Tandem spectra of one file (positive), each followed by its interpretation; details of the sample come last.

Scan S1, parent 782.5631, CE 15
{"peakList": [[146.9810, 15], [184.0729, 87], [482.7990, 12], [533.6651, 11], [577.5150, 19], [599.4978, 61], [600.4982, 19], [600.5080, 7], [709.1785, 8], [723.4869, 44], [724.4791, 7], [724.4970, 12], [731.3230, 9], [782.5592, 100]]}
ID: No confident formula. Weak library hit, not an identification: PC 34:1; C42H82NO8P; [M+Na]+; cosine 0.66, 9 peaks. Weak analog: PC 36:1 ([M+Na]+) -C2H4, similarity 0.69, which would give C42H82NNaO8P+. The spectrum may be mixed. RT = 9.4 min

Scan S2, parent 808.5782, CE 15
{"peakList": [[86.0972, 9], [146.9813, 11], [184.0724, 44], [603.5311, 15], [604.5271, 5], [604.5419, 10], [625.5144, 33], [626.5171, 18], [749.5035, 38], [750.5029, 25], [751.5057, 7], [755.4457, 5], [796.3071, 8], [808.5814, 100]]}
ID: Best ion formula, uncertain: C44H84NNaO8P+. Likely class: Glycerophospholipids. (p = 0.83) The spectrum may be mixed. RT = 9.5 min.
Peak assignments: m/z 86.0972 C5H12N+; m/z 146.9813 C2H5NaO4P+; m/z 750.5029 C40H74NNaO8P+; m/z 808.5814 C44H84NNaO8P+ precursor

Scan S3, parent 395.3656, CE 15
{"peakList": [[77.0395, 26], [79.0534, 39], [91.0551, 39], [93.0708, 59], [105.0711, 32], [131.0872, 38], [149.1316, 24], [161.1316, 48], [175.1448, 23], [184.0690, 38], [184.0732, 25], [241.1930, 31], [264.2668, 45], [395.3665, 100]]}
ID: No confident formula. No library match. RT = 9.5 min

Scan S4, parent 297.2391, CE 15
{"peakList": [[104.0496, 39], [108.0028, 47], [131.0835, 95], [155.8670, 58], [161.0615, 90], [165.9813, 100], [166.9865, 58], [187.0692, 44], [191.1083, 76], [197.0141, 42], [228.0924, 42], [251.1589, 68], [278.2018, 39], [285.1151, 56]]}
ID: Reads as siloxane background ion. A better scan would help confirm this. (p = 0.93). RT = 9.6 min

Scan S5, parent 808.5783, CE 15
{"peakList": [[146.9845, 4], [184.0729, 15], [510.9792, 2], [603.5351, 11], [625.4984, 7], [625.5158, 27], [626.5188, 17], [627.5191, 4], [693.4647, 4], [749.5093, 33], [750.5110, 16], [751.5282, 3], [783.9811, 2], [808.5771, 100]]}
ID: Losses from the precursor: C3H9N to 749.5093. No confident formula. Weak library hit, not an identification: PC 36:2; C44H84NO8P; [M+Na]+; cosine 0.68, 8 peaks. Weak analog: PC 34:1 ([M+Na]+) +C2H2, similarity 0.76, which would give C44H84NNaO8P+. The spectrum may be mixed. RT = 9.8 min

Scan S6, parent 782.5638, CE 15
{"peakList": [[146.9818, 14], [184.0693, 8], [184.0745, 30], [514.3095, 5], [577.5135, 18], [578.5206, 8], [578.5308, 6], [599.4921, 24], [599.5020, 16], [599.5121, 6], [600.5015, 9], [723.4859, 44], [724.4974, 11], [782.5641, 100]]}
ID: Best ion formula, uncertain: C42H82NNaO8P+. Likely class: Glycerophospholipids. (p = 0.86) The spectrum may be mixed. RT = 9.8 min.
Peak assignments: m/z 146.9818 C2H5NaO4P+; m/z 599.5121 C34H73NaO4P+; m/z 782.5641 C42H82NNaO8P+ precursor

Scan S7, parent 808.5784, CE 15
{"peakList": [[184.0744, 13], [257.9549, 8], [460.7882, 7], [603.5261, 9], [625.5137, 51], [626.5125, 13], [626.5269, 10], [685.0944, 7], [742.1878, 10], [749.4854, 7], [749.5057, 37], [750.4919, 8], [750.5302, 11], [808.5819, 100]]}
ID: Best ion formula, uncertain: C44H84NNaO8P+. Likely class: Glycerophospholipids. (p = 0.82). RT = 9.9 min.
Peak assignments: m/z 749.5057 C41H75NaO8P+; m/z 808.5819 C44H84NNaO8P+ precursor

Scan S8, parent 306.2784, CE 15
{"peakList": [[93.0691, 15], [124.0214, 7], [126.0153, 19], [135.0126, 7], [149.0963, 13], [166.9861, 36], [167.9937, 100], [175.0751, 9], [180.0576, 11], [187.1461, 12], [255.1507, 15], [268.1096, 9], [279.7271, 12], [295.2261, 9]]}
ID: Best ion formula, uncertain: C20H36NO+. A better scan would help confirm this. Much of the strong signal is not assigned to this ion. RT = 9.9 min

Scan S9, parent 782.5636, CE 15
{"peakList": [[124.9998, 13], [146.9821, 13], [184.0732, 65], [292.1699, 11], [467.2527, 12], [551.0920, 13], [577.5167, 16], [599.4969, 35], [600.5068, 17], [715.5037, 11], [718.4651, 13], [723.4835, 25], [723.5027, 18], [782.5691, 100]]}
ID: Best ion formula, uncertain: C42H82NNaO8P+. Likely class: Glycerophospholipids. (p = 0.75). RT = 10.0 min.
Peak assignments: m/z 146.9821 C2H5NaO4P+; m/z 292.1699 C20H22NO+; m/z 467.2527 C23H41NaO6P+; m/z 600.5068 C33H72NNaO4P+; m/z 782.5691 C42H82NNaO8P+ precursor

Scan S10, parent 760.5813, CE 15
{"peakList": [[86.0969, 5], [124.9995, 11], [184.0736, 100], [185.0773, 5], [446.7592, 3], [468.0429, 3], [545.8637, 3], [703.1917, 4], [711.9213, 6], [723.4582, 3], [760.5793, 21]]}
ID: C42H83NO8P+; most likely C42H82NO8P as [M+H]+. No structure assigned. Likely class: Glycerophospholipids. A better scan would help confirm this. (p = 0.87) The spectrum may be mixed. RT = 10.0 min.
Peak assignments: m/z 86.0969 C5H12N+; m/z 124.9995 C2H6O4P+; m/z 184.0736 C5H15NO4P+; m/z 760.5793 C42H83NO8P+ precursor

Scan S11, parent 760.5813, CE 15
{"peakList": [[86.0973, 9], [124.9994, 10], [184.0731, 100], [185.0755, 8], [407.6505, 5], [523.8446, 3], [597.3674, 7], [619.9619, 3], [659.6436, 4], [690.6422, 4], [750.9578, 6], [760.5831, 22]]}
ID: Probably PC 34:1, C42H82NO8P, as [M+H]+. (p = 0.75) The spectrum may be mixed. RT = 10.2 min.
Peak assignments: m/z 86.0973 C5H12N+; m/z 124.9994 C2H6O4P+; m/z 184.0731 C5H15NO4P+; m/z 760.5831 C42H83NO8P+ precursor

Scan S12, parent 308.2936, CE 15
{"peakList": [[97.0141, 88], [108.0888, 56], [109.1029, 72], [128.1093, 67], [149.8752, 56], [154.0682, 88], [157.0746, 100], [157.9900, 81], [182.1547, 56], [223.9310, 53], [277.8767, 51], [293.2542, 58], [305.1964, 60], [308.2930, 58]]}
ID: Best ion formula, uncertain: C20H38NO+. A better scan would help confirm this. Much of the strong signal is not assigned to this ion. RT = 10.2 min

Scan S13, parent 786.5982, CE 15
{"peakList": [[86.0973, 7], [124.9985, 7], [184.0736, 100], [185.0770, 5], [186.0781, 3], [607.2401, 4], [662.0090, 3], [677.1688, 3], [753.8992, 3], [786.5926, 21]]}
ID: Ion formula C44H85NO8P+; adduct and structure open. Likely class: Glycerophospholipids. A better scan would help confirm this. (p = 0.98) The spectrum may be mixed. RT = 10.2 min.
Peak assignments: m/z 86.0973 C5H12N+; m/z 184.0736 C5H15NO4P+

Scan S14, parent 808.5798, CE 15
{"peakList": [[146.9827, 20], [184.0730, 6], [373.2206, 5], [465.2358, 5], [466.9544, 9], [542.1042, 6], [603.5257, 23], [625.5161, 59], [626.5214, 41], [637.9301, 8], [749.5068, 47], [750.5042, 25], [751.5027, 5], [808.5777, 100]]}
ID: C44H84NNaO8P+; most likely C44H84NO8P as [M+Na]+. No structure assigned. Likely class: Glycerophospholipids. (p = 0.83) The spectrum may be mixed. RT = 10.3 min.
Peak assignments: m/z 146.9827 C2H5NaO4P+; m/z 465.2358 C23H39NaO6P+; m/z 749.5068 C41H75NaO8P+; m/z 750.5042 C40H74NNaO8P+; m/z 808.5777 C44H84NNaO8P+ precursor

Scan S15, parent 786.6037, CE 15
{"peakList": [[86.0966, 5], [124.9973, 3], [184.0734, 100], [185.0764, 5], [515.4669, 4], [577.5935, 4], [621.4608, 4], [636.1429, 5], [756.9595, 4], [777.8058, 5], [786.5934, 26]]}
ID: Ion formula C44H85NO8P+; adduct and structure open. Likely class: Glycerophospholipids. A better scan would help confirm this. (p = 0.95) The spectrum may be mixed. RT = 10.4 min.
Peak assignments: m/z 86.0966 C5H12N+; m/z 184.0734 C5H15NO4P+; m/z 786.5934 C44H85NO8P+ precursor

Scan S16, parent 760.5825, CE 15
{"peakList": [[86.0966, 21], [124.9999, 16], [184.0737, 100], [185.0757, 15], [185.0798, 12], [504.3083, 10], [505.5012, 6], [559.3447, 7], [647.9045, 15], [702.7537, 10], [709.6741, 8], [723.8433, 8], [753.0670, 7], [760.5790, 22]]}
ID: C42H83NO8P+; most likely C42H82NO8P as [M+H]+. No structure assigned. Likely class: Glycerophospholipids. (p = 0.91) The spectrum may be mixed. RT = 10.4 min.
Peak assignments: m/z 86.0966 C5H12N+; m/z 124.9999 C2H6O4P+; m/z 184.0737 C5H15NO4P+; m/z 504.3083 C25H47NO7P+; m/z 505.5012 C34H65O2+; m/z 760.5790 C42H83NO8P+ precursor

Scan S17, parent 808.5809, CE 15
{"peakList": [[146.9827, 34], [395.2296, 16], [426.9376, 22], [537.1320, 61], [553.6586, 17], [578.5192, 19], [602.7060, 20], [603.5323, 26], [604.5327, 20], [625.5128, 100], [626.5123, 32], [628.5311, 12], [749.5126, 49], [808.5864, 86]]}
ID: A weak lead: PC O-36:3;O, C44H84NO8P, [M+Na]+. (p = 0.58) The spectrum may be mixed. RT = 10.7 min.
Peak assignments: m/z 146.9827 C2H5NaO4P+; m/z 749.5126 C41H75NaO8P+; m/z 808.5864 C44H84NNaO8P+ precursor

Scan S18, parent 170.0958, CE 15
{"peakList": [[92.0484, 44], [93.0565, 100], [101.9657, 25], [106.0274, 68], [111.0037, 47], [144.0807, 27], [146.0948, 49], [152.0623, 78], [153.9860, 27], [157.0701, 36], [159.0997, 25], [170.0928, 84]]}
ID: Ion formula C12H12N+; adduct and structure open. RT = 10.7 min

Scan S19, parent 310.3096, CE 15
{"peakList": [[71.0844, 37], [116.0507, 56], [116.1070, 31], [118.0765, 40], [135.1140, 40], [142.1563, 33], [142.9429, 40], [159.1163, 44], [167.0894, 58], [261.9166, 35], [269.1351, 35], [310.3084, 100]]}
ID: Best ion formula, uncertain: C20H40NO+. RT = 10.8 min

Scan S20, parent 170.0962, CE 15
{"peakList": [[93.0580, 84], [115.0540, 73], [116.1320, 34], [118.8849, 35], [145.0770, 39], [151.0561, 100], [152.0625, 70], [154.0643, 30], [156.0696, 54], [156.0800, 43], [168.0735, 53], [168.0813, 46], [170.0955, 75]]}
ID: Best ion formula, uncertain: C12H12N+. RT = 10.9 min

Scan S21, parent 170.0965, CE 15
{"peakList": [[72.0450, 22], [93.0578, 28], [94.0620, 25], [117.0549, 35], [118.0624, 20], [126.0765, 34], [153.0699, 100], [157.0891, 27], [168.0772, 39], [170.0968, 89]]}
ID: Best ion formula, uncertain: C12H12N+. RT = 11.0 min

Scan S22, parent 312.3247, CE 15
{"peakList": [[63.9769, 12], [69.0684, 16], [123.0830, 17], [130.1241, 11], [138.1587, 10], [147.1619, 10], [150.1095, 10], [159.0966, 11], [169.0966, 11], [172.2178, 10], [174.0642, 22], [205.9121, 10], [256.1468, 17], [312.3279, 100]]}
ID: Ion formula C20H42NO+; adduct and structure open. A better scan would help confirm this. RT = 11.1 min

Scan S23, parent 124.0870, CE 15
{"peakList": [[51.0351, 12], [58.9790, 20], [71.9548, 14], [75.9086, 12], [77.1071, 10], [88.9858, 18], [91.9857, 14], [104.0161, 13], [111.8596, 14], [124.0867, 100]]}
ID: Best ion formula, uncertain: C6H10N3+. A better scan would help confirm this. Much of the strong signal is not assigned to this ion. RT = 11.4 min

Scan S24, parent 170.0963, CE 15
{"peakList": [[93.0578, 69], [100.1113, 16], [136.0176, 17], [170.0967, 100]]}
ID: Best ion formula, uncertain: C12H12N+. Likely class: Benzene and substituted derivatives. (p = 0.83). RT = 11.6 min.
Peak assignments: m/z 93.0578 C6H7N+•; m/z 170.0967 C12H12N+ precursor

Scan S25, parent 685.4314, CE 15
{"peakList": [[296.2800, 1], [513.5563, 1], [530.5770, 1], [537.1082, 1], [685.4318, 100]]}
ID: Ion formula C42H63NaO4P+; adduct and structure open. Another ion of the same compound would help confirm this. RT = 11.7 min

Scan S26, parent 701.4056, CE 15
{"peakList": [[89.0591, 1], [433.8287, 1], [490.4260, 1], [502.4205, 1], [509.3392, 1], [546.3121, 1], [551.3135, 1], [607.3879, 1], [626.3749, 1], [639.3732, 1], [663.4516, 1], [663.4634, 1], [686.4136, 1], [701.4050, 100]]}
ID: Best ion formula, uncertain: C42H63KO4P+. Another ion of the same compound would help confirm this. RT = 11.9 min

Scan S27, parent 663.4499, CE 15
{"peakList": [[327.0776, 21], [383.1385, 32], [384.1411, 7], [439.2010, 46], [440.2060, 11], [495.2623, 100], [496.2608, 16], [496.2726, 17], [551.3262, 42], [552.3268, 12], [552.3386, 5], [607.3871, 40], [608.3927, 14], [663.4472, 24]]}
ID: Ion formula C42H64O4P+; adduct and structure open. RT = 11.9 min

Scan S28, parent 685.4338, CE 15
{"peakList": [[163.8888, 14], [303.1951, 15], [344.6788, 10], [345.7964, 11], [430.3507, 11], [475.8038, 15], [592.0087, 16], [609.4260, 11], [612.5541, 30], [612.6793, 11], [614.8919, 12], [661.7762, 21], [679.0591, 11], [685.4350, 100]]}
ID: Ion formula C42H63NaO4P+; adduct and structure open. Another ion of the same compound would help confirm this. Much of the strong signal is not assigned to this ion. The spectrum may be mixed. RT = 12.0 min

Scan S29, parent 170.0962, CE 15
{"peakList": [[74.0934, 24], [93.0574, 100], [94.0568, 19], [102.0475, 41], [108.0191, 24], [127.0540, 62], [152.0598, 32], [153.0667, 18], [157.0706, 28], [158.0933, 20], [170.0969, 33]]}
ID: Best ion formula, uncertain: C12H12N+. (p = 0.88). RT = 12.2 min.
Peak assignments: m/z 93.0574 C6H7N+•; m/z 102.0475 C8H6+•; m/z 127.0540 C10H7+; m/z 170.0969 C12H12N+ precursor

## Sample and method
MS platform: Waters SYNAPT G2-S
